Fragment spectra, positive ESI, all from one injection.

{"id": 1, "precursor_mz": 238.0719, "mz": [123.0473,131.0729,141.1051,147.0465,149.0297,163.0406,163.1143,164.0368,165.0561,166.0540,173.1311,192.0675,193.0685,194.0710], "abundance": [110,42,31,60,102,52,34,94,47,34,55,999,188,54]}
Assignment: Likely formula C11H11NO5 ([M+H]+, ion C11H12NO5+). A better scan would help confirm this. Retention time: 138 s.
Assigned peaks: 163.0406 C9H7O3+ | 165.0561 C9H9O3+ | 192.0675 C10H10NO3+

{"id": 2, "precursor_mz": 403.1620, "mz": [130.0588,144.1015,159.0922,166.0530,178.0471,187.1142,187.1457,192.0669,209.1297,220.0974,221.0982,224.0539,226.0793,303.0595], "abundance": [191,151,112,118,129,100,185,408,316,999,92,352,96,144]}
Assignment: Small ions: 159.0922 C10H11N2+. Retention time: 161 s.

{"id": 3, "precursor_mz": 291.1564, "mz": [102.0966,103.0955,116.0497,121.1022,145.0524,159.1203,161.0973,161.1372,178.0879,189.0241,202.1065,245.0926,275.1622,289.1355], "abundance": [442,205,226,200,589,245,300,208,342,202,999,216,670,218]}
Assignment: Small ions: 121.1022 C9H13+, 116.0497 C8H6N+. Retention time: 165 s.

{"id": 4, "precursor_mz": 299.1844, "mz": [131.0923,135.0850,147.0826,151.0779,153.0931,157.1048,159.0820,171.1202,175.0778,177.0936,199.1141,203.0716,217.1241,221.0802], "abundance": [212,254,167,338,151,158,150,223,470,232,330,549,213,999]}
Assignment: Tentative composition C16H27O5+. Much of the strong signal is not assigned to this ion. Retention time: 190 s.

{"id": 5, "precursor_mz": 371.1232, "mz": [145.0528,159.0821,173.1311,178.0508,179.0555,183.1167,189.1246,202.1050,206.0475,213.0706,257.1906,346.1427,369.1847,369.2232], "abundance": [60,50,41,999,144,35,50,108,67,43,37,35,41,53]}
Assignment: Tentative composition C19H19N2O6+. Retention time: 194 s.
Assigned peaks: 159.0821 C11H11O+ | 178.0508 C9H8NO3+ | 213.0706 C17H9+

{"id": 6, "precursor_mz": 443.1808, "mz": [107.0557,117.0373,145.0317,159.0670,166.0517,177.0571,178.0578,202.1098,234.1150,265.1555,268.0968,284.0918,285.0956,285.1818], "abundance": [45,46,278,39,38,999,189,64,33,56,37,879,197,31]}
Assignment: Tentative composition C23H27N2O7+. Retention time: 216 s.
Assigned peaks: 177.0571 C13H7N+• | 265.1555 C14H21N2O3+ | 284.0918 C16H14NO4+

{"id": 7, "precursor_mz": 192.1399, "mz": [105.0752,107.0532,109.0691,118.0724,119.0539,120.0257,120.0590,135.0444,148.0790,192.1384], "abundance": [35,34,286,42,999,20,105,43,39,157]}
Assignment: Formula candidates: C9H22NOS+ (score 0.18, explains 41%). Retention time: 266 s.

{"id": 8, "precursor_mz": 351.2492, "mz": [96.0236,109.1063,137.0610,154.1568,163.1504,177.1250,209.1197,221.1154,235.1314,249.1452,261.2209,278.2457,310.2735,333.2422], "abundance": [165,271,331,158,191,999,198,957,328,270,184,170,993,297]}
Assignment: Precursor loses H2O to 333.2422. Retention time: 436 s.

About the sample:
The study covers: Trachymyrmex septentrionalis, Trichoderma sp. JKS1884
Instrument: maXis
Run details: time: day 4; material: fungus garden; treatment: Trichoderma sp. JKS1884; extract: dichloromethane:methanol 2:1
Title: Trachymyrmex septentrionalis fungus garden - time-course colonization with JKS1884
